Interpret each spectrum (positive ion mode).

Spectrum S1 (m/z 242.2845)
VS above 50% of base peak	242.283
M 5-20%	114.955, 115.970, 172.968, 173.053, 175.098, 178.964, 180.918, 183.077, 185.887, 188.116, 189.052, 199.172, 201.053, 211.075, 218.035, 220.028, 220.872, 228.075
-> Best ion formula, uncertain: C16H36N+. Much of the strong signal is not assigned to this ion. tR 12.7 min.

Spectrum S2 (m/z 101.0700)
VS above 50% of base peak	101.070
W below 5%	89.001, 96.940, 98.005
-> Ion formula C4H9N2O+; adduct and structure open. This scan alone may not settle the call. tR 12.8 min.

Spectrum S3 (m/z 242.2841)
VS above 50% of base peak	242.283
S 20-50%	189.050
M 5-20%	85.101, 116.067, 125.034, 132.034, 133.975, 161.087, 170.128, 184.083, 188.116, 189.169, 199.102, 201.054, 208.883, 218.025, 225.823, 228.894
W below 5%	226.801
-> Best ion formula, uncertain: C16H36N+. tR 12.8 min.

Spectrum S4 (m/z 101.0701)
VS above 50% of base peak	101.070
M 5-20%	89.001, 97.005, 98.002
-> Best ion formula, uncertain: C4H9N2O+. This scan alone may not settle the call. tR 12.8 min.

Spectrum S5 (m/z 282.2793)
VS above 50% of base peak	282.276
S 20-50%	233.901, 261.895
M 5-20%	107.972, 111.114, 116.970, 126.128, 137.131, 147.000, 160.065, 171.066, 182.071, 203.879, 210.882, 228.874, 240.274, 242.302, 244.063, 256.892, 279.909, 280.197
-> Best ion formula, uncertain: C18H36NO+. This scan alone may not settle the call. Much of the strong signal is not assigned to this ion. tR 12.9 min.

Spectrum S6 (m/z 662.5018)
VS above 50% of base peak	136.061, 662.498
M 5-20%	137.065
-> Best ion formula, uncertain: C40H64N5O3+. tR 12.9 min.
Fragment ions: m/z 662.498 precursor; m/z 136.061 C5H6N5+

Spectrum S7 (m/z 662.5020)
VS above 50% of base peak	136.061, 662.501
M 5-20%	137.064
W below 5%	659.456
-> Best ion formula, uncertain: C40H64N5O3+. tR 12.9 min.
Fragment ions: m/z 662.501 precursor; m/z 136.061 C5H6N5+
Structure candidates for C40H63N5O3 [M+H]+, most likely first: adenosylhopane, CC(CCC1OC(n2cnc3c(N)ncnc32)C(O)C1O)C1CCC2(C)C1CCC1(C)C2CCC2C3(C)CCCC(C)(C)C3CCC21C, p=0.37; CC(CCC1OC(n2cnc3c(N)ncnc32)C(O)C1O)C1CC2CCC3(C)C(CCC4C5(C)CCCC(C)(C)C5CCC43C)C2(C)C1, p=0.04; other, p=0.59

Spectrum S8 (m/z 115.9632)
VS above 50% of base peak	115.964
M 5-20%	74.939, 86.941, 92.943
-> Reads as inorganic or metal-containing ion. This scan alone may not settle the call. tR 13.0 min.

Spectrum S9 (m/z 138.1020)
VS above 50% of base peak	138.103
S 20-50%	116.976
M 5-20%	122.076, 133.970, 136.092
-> Ion formula C7H12N3+; adduct and structure open. This scan alone may not settle the call. tR 13.0 min.

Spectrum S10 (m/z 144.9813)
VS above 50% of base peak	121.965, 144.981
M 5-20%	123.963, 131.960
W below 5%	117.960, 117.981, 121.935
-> Reads as inorganic or metal-containing ion. tR 13.2 min.

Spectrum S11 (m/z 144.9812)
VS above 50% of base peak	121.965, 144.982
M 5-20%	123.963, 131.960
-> Reads as inorganic or metal-containing ion. tR 13.2 min.

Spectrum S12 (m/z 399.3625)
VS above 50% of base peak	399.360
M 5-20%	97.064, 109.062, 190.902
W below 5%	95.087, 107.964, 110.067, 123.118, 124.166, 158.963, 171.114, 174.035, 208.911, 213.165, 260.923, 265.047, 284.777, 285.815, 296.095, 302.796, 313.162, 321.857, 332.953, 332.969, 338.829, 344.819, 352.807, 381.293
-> Best ion formula, uncertain: C28H47O+. This scan alone may not settle the call. tR 13.2 min.

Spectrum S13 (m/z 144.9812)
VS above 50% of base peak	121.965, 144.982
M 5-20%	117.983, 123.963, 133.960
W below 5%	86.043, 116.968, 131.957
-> Reads as inorganic or metal-containing ion. tR 13.2 min.

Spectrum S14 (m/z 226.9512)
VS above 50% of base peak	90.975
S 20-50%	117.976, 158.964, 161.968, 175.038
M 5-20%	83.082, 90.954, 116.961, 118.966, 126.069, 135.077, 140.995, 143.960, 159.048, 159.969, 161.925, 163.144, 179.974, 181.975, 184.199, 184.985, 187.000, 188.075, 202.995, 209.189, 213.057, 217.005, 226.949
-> Reads as inorganic or metal-containing ion. This scan alone may not settle the call. tR 13.2 min.

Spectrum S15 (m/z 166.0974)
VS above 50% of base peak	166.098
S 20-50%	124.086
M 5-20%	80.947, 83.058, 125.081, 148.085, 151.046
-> C8H12N3O+; most likely C8H11N3O as [M+H]+. No structure assigned. tR 13.3 min.

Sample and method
Species: Citrus sinensis
Mass spectrometer: maXis 4G
Preparation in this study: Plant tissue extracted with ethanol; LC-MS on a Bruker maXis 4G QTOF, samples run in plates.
This injection: hlb disease rating: 3; health: Non-Survivor; genotype: rootstock: 897 (Cleo x Flying Dragon Trifoliate); strain: Ruby Red; material: Roots
Dataset: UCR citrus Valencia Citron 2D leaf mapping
